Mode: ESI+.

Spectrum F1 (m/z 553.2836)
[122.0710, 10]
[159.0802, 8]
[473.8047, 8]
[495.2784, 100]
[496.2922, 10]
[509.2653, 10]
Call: [M+Na]+ of C23H46O13; best candidate, uncertain: COC(=O)COCCOCCOCCOCCOCCOCCOCCOCCOCCOCCO. Likely class: Carboxylic acids and derivatives. Another ion of the same compound would help confirm this. Confidence 0.69. Elutes at 7.8 min.
Peak formulas, by exact mass: 159.0802 C11H11O+

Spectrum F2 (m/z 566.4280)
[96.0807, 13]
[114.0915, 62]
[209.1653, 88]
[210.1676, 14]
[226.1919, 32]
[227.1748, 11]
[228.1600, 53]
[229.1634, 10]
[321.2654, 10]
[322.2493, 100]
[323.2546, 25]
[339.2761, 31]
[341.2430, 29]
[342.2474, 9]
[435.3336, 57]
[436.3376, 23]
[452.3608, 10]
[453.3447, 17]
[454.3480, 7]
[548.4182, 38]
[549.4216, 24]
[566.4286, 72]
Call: Best ion formula, uncertain: C30H56N5O5+. Confidence 0.64. Elutes at 7.5 min.
Peak formulas, by exact mass: 96.0807 C6H10N+; 114.0915 C6H12NO+; 209.1653 C12H21N2O+; 226.1919 C12H24N3O+; 227.1748 C12H23N2O2+; 228.1600 C12H22NO3+; 321.2654 C18H33N4O+; 322.2493 C18H32N3O2+; 339.2761 C18H35N4O2+; 341.2430 C18H33N2O4+; 435.3336 C24H43N4O3+; 453.3447 C24H45N4O4+; 548.4182 C30H54N5O4+ (H2O lost); 566.4286 precursor
Structure candidates for C30H55N5O5 [M+H]+, most likely first: O=C1CCCCCNC(=O)CCCCCNC(=O)CCCCCNC(=O)CCCCCNC(=O)CCCCCN1: 11%; N#CCCCCCNC(=O)CCCCCNC(=O)CCCCCNC(=O)CCCCCNC(=O)CCCCCO (in silico): 7%; something else: 82%

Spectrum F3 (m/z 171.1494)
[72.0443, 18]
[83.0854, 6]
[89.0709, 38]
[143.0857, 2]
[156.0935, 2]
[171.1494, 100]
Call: Likely formula C9H18N2O ([M+H]+, ion C9H19N2O+). Confidence 0.89. Elutes at 7.7 min.
Peak formulas, by exact mass: 72.0443 C3H6NO+ (C6H13N lost); 83.0854 C6H11+ (C3H8N2O lost); 89.0709 C3H9N2O+ (C6H10 lost); 171.1494 precursor
Structure candidates for C9H18N2O [M+H]+, most likely first: 3-Cyclohexyl-1,1-dimethylurea, CN(C)C(=O)NC1CCCCC1: 28%; something else: 72%

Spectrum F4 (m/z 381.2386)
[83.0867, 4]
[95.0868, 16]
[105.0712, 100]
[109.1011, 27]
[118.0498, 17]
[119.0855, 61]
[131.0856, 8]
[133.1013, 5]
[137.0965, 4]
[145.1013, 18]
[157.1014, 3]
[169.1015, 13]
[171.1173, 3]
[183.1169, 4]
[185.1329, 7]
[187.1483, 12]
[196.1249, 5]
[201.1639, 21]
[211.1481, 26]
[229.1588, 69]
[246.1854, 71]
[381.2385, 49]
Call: Small ions: 169.1015 C13H13+, 145.1013 C11H13+, 133.1013 C10H13+, 131.0856 C10H11+, 119.0855 C9H11+, 118.0498 C4H8NO3+, 109.1011 C8H13+. No confident formula. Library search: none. Elutes at 7.8 min.

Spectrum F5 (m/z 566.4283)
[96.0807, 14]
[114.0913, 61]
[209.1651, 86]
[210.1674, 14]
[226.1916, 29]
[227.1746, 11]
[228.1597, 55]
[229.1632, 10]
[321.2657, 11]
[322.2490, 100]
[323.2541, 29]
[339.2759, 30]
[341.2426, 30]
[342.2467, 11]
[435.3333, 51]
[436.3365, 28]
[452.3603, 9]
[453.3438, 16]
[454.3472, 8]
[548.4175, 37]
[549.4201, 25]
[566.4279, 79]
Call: Best ion formula, uncertain: C30H56N5O5+. Confidence 0.64. Elutes at 7.5 min.
Peak formulas, by exact mass: 96.0807 C6H10N+; 114.0913 C6H12NO+; 209.1651 C12H21N2O+; 226.1916 C12H24N3O+; 227.1746 C12H23N2O2+; 228.1597 C12H22NO3+; 321.2657 C18H33N4O+; 322.2490 C18H32N3O2+; 339.2759 C18H35N4O2+; 341.2426 C18H33N2O4+; 435.3333 C24H43N4O3+; 452.3603 C24H46N5O3+; 453.3438 C24H45N4O4+; 548.4175 C30H54N5O4+ (H2O lost); 566.4279 precursor
Structure candidates for C30H55N5O5 [M+H]+, most likely first: O=C1CCCCCNC(=O)CCCCCNC(=O)CCCCCNC(=O)CCCCCNC(=O)CCCCCN1: 11%; N#CCCCCCNC(=O)CCCCCNC(=O)CCCCCNC(=O)CCCCCNC(=O)CCCCCO (in silico): 7%; something else: 82%

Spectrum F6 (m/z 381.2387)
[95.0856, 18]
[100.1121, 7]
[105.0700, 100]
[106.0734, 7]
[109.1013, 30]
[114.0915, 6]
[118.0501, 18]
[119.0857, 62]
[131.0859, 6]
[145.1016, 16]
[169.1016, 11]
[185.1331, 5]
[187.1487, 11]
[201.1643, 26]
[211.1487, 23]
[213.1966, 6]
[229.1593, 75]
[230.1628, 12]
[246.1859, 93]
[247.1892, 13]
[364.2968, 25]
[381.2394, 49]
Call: Tentative formulas, best first: C20H33N2O5+, score 0.56. If right, neutral C20H32N2O5, [M+H]+. If C20H33N2O5+: main product ions: 246.1859 C16H24NO+, 229.1593 C16H21O+, 213.1966 C12H25N2O+, 201.1643 C15H21+, 187.1487 C14H19+, 185.1331 C14H17+, 169.1016 C13H13+, 145.1016 C11H13+, 131.0859 C10H11+, 119.0857 C9H11+, 118.0501 C4H8NO3+, 114.0915 C6H12NO+, 109.1013 C8H13+, 105.0700 C8H9+, 100.1121 C6H14N+, 95.0856 C7H11+. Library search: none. Elutes at 8.1 min.

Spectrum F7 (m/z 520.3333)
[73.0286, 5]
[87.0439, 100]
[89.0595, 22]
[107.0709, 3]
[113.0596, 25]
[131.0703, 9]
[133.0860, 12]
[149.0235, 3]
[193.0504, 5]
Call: [M+NH4]+ of C22H46O12; best candidate, uncertain: undecaethylene glycol, OCCOCCOCCOCCOCCOCCOCCOCCOCCOCCOCCO. Likely class: Organooxygen compounds. Confidence 0.69. Elutes at 7.7 min.
Peak formulas, by exact mass: 73.0286 C3H5O2+; 87.0439 C4H7O2+; 89.0595 C4H9O2+; 113.0596 C6H9O2+; 131.0703 C6H11O3+; 133.0860 C6H13O3+; 193.0504 C10H9O4+
Structure candidates for C22H46O12 [M+NH4]+, most likely first: undecaethylene glycol, OCCOCCOCCOCCOCCOCCOCCOCCOCCOCCOCCO: 69%; something else: 31%

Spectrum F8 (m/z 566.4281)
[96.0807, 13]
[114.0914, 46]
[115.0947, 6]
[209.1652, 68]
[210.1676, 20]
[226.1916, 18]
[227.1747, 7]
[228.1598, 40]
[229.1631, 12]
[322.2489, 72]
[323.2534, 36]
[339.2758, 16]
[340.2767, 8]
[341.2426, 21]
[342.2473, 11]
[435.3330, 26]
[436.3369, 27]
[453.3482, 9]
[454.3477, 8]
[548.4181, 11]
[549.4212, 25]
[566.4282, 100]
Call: Best ion formula, uncertain: C30H56N5O5+. Confidence 0.64. Elutes at 7.7 min.
Peak formulas, by exact mass: 96.0807 C6H10N+; 114.0914 C6H12NO+; 209.1652 C12H21N2O+; 226.1916 C12H24N3O+; 227.1747 C12H23N2O2+; 228.1598 C12H22NO3+; 322.2489 C18H32N3O2+; 339.2758 C18H35N4O2+; 340.2767 C24H36O+•; 435.3330 C24H43N4O3+; 453.3482 C29H45N2O2+; 548.4181 C30H54N5O4+ (H2O lost); 566.4282 precursor
Structure candidates for C30H55N5O5 [M+H]+, most likely first: O=C1CCCCCNC(=O)CCCCCNC(=O)CCCCCNC(=O)CCCCCNC(=O)CCCCCN1: 11%; N#CCCCCCNC(=O)CCCCCNC(=O)CCCCCNC(=O)CCCCCNC(=O)CCCCCO (in silico): 7%; something else: 82%

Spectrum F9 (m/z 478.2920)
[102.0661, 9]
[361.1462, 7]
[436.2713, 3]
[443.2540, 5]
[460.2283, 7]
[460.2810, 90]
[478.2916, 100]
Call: Likely formula C25H39N3O6 ([M+H]+, ion C25H40N3O6+). Confidence 0.84. Elutes at 7.9 min.
Peak formulas, by exact mass: 102.0661 C3H8N3O+; 443.2540 C25H35N2O5+ (H2O + NH3 lost); 460.2810 C25H38N3O5+ (H2O lost); 478.2916 precursor

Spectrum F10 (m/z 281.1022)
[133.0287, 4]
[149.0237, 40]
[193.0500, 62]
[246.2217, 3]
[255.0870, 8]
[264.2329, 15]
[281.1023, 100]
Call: Best ion formula, uncertain: C14H17O6+. Confidence 0.64. Elutes at 7.9 min.
Peak formulas, by exact mass: 133.0287 C8H5O2+; 149.0237 C8H5O3+; 193.0500 C10H9O4+ (C4H8O2 lost); 255.0870 C12H15O6+ (C2H2 lost); 281.1023 precursor
Structure candidates for C14H16O6 [M+H]+, most likely first: O=C1OCCOCCOCCOC(=O)c2cccc1c2: 26%; O=C1OCCOCCOCCOC(=O)c2ccccc21 (in silico): 3%; something else: 71%

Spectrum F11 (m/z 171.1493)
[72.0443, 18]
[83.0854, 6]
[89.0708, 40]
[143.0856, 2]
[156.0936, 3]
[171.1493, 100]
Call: Likely formula C9H18N2O ([M+H]+, ion C9H19N2O+). Confidence 0.89. Elutes at 7.6 min.
Peak formulas, by exact mass: 72.0443 C3H6NO+ (C6H13N lost); 83.0854 C6H11+ (C3H8N2O lost); 89.0708 C3H9N2O+ (C6H10 lost); 171.1493 precursor
Structure candidates for C9H18N2O [M+H]+, most likely first: 3-Cyclohexyl-1,1-dimethylurea, CN(C)C(=O)NC1CCCCC1: 28%; something else: 72%

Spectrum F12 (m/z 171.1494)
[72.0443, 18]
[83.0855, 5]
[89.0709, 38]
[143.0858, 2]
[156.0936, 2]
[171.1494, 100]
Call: Likely formula C9H18N2O ([M+H]+, ion C9H19N2O+). Confidence 0.90. Elutes at 7.9 min.
Peak formulas, by exact mass: 72.0443 C3H6NO+ (C6H13N lost); 83.0855 C6H11+ (C3H8N2O lost); 89.0709 C3H9N2O+ (C6H10 lost); 171.1494 precursor
Structure candidates for C9H18N2O [M+H]+, most likely first: 3-Cyclohexyl-1,1-dimethylurea, CN(C)C(=O)NC1CCCCC1: 28%; something else: 72%

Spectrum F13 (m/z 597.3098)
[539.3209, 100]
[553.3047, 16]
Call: Composition C25H50NaO14+; not identified further. Another ion of the same compound would help confirm this. Elutes at 8.1 min.

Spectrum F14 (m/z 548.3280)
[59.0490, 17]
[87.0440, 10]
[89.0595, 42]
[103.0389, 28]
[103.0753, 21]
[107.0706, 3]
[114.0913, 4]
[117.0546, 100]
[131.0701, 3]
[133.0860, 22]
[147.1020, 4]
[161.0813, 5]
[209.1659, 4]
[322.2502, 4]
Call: Likely COC(=O)COCCOCCOCCOCCOCCOCCOCCOCCOCCOCCO (C23H46O13, [M+NH4]+). Likely class: Carboxylic acids and derivatives. Confidence 0.70. Elutes at 7.8 min.
Peak formulas, by exact mass: 59.0490 C3H7O+; 87.0440 C4H7O2+; 89.0595 C4H9O2+; 103.0389 C4H7O3+; 103.0753 C5H11O2+; 117.0546 C5H9O3+; 133.0860 C6H13O3+; 161.0813 C7H13O4+
Structure candidates for C23H46O13 [M+NH4]+, most likely first: COC(=O)COCCOCCOCCOCCOCCOCCOCCOCCOCCOCCO: 70%; O=C(O)CCOCCOCCOCCOCCOCCOCCOCCOCCOCCOCCO: 4%; something else: 26%

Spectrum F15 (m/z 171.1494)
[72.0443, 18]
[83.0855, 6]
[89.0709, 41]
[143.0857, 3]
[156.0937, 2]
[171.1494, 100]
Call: Likely formula C9H18N2O ([M+H]+, ion C9H19N2O+). Confidence 0.89. Elutes at 7.8 min.
Peak formulas, by exact mass: 72.0443 C3H6NO+ (C6H13N lost); 83.0855 C6H11+ (C3H8N2O lost); 89.0709 C3H9N2O+ (C6H10 lost); 171.1494 precursor
Structure candidates for C9H18N2O [M+H]+, most likely first: 3-Cyclohexyl-1,1-dimethylurea, CN(C)C(=O)NC1CCCCC1: 28%; something else: 72%

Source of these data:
Source given for the study: environmental samples
Acquired on: Q Exactive
Preparation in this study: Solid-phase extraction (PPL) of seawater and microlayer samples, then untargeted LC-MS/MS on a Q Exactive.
Sample: setting: seaspray mesocosm; material: total organic matter; extract: solid-phase extraction (PPL)
Study: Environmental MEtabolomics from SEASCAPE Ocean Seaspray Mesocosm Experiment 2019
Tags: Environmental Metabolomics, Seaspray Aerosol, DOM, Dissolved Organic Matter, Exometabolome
